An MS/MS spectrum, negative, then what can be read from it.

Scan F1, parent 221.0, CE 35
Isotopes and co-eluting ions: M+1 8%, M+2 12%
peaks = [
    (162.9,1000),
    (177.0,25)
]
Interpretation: Best ion formula, uncertain: C8H5Cl2O3-. What was isolated is the M+2 isotope of that ion. It comes off at 50.0 min.

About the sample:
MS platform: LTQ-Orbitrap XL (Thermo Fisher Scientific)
Sample: blank injection
Title: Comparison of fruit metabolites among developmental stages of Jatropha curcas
